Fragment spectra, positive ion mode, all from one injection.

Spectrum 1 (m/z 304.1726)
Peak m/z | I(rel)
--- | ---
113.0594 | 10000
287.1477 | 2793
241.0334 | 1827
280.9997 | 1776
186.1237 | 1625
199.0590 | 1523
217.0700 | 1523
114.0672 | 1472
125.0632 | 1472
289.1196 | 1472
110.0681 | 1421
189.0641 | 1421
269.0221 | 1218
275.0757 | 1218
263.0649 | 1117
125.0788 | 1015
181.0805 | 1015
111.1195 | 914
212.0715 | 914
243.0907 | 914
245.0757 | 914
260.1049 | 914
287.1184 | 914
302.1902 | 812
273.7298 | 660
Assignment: Tentative composition C14H26NO6+. A better scan would help confirm this. (p = 0.63). RT = 1.4 min.
Candidates for C14H22O6 [M+NH4]+, with the chance of each: 0.19 C=C(C)C(=O)OCCOCCOCCOC(=O)C(=C)C | 0.81 none of these
Annotated peaks: 113.0594 = C6H9O2+ | 217.0700 = C9H13O6+ | 287.1477 = C14H23O6+

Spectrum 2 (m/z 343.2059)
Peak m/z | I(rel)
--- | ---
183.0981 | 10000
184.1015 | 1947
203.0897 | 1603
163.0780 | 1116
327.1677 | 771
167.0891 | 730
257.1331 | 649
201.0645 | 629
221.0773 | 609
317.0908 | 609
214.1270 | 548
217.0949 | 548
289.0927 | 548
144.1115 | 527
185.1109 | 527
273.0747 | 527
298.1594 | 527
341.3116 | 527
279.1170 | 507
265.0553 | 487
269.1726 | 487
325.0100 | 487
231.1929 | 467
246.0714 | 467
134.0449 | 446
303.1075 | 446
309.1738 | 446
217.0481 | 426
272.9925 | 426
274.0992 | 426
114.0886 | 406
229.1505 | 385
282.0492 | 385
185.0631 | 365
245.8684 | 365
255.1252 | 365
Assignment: Tentative composition C16H32NaO6+. A better scan would help confirm this. (p = 0.90). RT = 1.4 min.
Annotated peaks: 183.0981 = C8H16NaO3+ | 231.1929 = C13H27O3+ | 257.1331 = C11H22NaO5+

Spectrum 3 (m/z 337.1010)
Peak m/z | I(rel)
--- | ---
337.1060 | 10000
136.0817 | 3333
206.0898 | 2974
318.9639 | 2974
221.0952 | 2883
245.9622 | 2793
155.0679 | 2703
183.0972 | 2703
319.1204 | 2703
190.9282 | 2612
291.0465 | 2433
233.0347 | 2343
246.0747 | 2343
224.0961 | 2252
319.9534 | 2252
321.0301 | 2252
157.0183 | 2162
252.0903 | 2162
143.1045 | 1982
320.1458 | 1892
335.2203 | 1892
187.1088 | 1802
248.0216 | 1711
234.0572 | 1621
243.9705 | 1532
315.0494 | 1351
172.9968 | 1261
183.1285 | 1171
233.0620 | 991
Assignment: Tentative composition C18H18NaO5+. Another ion of the same compound would help confirm this. Much of the strong signal is not assigned to this ion. RT = 1.5 min

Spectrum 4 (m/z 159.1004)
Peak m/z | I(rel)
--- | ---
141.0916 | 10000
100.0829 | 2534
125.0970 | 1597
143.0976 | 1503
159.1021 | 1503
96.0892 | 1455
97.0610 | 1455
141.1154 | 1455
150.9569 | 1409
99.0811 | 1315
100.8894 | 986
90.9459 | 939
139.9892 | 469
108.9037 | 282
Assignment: Tentative composition C8H15O3+. RT = 1.6 min

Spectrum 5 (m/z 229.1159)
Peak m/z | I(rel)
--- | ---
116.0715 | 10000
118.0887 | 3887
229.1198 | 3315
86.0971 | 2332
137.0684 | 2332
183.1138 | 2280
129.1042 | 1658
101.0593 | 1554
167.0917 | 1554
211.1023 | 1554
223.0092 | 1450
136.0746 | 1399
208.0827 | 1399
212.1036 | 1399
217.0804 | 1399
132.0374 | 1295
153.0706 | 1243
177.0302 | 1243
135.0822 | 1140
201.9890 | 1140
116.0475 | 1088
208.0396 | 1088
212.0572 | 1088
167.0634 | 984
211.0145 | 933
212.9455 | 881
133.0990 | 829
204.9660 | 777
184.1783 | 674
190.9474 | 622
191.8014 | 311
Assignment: Ion C10H17N2O4+, likely [M+H]+ of C10H16N2O4; structure open. A better scan would help confirm this. (p = 0.86). RT = 1.5 min.
Candidates for C10H16N2O4 [M+H]+, with the chance of each: 0.28 Pyroglutamylvaline, CC(C)C(NC(=O)C1CCC(=O)N1)C(=O)O | 0.10 3-(3,6-dioxo-5-propan-2-ylpiperazin-2-yl)propanoic acid, CC(C)C1NC(=O)C(CCC(=O)O)NC1=O | 0.62 none of these
Annotated peaks: 86.0971 = C5H12N+ | 101.0593 = C5H9O2+ | 116.0715 = C5H10NO2+ | 129.1042 = C6H13N2O+ | 133.0990 = C5H13N2O2+ | 135.0822 = C9H11O+ | 136.0746 = C8H10NO+ | 183.1138 = C9H15N2O2+ | 229.1198 = C10H17N2O4+ precursor

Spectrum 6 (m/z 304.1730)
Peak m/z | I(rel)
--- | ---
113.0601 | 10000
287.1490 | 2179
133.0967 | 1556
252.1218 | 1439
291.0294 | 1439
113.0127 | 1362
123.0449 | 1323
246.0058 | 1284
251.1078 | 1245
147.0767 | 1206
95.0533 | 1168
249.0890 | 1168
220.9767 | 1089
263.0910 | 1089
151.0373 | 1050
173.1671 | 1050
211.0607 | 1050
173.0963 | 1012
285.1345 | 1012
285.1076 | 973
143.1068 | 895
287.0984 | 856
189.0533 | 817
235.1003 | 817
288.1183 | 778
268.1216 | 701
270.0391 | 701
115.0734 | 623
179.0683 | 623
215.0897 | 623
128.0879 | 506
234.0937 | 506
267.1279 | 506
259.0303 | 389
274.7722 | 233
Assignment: Precursor loses NH3 to 287.1490. Formula candidates: C14H26NO6+ (score 0.29, explains 42%). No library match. RT = 1.6 min

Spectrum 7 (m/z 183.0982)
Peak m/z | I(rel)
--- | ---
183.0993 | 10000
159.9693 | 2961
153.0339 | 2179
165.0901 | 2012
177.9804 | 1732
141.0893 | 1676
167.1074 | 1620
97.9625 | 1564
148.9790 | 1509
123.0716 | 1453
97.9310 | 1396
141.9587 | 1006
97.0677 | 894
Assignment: Tentative composition C6H11N6O+. A better scan would help confirm this. RT = 1.6 min

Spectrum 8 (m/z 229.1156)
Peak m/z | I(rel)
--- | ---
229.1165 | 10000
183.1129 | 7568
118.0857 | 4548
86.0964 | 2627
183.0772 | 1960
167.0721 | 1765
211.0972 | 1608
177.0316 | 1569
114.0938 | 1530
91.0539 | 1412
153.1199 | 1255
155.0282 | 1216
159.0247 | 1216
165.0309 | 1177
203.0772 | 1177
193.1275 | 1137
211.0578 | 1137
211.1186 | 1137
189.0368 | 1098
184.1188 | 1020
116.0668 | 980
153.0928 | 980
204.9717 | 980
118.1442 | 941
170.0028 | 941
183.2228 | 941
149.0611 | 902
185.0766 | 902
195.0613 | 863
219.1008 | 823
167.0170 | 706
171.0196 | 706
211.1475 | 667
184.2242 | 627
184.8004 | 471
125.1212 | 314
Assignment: Composition C10H17N2O4+; not identified further. A better scan would help confirm this. RT = 1.4 min

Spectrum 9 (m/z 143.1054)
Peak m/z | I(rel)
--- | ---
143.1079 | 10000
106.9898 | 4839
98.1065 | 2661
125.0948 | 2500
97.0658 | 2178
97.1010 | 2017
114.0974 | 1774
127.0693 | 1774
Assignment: Tentative composition C8H15O2+. RT = 1.6 min

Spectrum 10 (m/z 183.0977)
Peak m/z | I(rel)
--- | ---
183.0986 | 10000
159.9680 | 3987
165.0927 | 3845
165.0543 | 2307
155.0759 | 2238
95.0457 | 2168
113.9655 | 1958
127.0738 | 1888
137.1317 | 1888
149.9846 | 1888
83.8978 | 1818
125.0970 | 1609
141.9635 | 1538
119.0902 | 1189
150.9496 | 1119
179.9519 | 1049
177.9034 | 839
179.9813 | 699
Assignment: Tentative composition C6H11N6O+. A better scan would help confirm this. Much of the strong signal is not assigned to this ion. RT = 1.6 min

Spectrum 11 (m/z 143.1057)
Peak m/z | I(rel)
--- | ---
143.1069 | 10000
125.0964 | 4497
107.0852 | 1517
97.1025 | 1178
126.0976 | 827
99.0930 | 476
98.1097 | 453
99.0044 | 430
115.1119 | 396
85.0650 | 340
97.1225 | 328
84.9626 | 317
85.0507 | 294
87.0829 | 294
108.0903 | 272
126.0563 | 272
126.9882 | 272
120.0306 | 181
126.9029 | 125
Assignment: Ion C8H15O2+, likely [M+H]+ of C8H14O2; structure open. A better scan would help confirm this. (p = 0.89). RT = 1.5 min.
Candidates for C8H14O2 [M+H]+, with the chance of each: 0.30 gamma-Octanolactone, CCCCC1CCC(=O)O1 | 0.03 octane-2,7-dione, CC(=O)CCCCC(C)=O | 0.03 1,4-dimethyl-7-oxabicyclo[2.2.1]heptan-2-ol, CC12CCC(C)(O1)C(O)C2 | 0.64 none of these
Annotated peaks: 85.0650 = C5H9O+ | 97.1025 = C7H13+ | 107.0852 = C8H11+ | 115.1119 = C7H15O+ | 125.0964 = C8H13O+ | 143.1069 = C8H15O2+ precursor

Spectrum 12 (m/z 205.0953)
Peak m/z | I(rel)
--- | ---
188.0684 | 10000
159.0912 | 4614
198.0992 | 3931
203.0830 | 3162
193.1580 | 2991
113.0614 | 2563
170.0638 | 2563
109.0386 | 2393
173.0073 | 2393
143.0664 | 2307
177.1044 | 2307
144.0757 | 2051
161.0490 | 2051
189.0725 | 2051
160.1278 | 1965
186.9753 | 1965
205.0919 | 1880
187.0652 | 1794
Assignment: Tentative composition C11H13N2O2+. A better scan would help confirm this. RT = 1.5 min

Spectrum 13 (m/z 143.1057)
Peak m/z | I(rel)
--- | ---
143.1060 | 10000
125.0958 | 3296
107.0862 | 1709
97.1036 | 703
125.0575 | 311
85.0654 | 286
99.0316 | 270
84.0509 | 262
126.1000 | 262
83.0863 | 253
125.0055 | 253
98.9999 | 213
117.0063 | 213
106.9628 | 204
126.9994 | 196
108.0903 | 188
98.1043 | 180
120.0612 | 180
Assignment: Ion C8H15O2+, likely [M+H]+ of C8H14O2; structure open. A better scan would help confirm this. (p = 0.92). RT = 1.5 min.
Candidates for C8H14O2 [M+H]+, with the chance of each: 0.09 gamma-Octanolactone, CCCCC1CCC(=O)O1 | 0.04 3,6-Octanedione, CCC(=O)CCC(=O)CC | 0.03 6-methylheptane-2,5-dione, CC(=O)CCC(=O)C(C)C | 0.03 3-methylheptane-2,6-dione, CC(=O)CCC(C)C(C)=O | 0.03 2,5-Octanedione, CCCC(=O)CCC(C)=O | 0.78 none of these
Annotated peaks: 83.0863 = C6H11+ | 85.0654 = C5H9O+ | 107.0862 = C8H11+ | 125.0958 = C8H13O+ | 143.1060 = C8H15O2+ precursor

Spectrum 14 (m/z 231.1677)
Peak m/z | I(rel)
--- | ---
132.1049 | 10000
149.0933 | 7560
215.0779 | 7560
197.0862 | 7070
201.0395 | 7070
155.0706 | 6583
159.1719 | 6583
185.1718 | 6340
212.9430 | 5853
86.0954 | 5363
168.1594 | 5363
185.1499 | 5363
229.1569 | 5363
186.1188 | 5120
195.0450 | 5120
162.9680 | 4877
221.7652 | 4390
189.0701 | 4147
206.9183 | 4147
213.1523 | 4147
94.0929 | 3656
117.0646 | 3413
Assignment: Tentative composition C11H23N2O3+. A better scan would help confirm this. RT = 1.6 min

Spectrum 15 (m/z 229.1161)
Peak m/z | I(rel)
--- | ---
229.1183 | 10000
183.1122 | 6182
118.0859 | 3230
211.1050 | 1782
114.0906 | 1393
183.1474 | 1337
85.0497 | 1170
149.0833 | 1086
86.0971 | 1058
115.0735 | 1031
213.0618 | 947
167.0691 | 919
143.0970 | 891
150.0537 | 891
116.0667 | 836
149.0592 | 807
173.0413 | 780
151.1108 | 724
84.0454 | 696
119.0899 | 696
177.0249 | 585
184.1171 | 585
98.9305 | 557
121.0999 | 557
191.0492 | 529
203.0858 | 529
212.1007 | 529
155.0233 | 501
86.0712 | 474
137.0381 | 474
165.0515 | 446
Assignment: Ion C10H17N2O4+, likely [M+H]+ of C10H16N2O4; structure open. A better scan would help confirm this. (p = 0.79). RT = 1.5 min.
Candidates for C10H16N2O4 [M+H]+, with the chance of each: 0.38 Pyroglutamylvaline, CC(C)C(NC(=O)C1CCC(=O)N1)C(=O)O | 0.62 none of these
Annotated peaks: 84.0454 = C4H6NO+ | 86.0971 = C5H12N+ | 114.0906 = C6H12NO+ | 118.0859 = C5H12NO2+ | 121.0999 = C9H13+ | 149.0592 = C9H9O2+ | 150.0537 = C8H8NO2+ | 167.0691 = C9H11O3+ | 183.1122 = C9H15N2O2+ | 229.1183 = C10H17N2O4+ precursor

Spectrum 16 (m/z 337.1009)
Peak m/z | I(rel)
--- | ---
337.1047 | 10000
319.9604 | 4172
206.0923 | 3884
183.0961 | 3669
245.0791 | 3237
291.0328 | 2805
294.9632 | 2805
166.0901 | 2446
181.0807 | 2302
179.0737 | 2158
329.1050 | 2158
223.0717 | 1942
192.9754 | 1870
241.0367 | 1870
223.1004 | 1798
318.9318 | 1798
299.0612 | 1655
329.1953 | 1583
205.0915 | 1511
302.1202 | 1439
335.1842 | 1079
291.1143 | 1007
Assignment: Tentative composition C18H18NaO5+. Another ion of the same compound would help confirm this. Much of the strong signal is not assigned to this ion. RT = 1.5 min

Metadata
Sample origin: Homo sapiens
Mass spectrometer: maXis
Material: skin swab, armpit
Clinical group: healthy
Method: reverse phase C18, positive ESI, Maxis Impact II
Time: Week 3
Dataset: Lululemon clothes study
Accession: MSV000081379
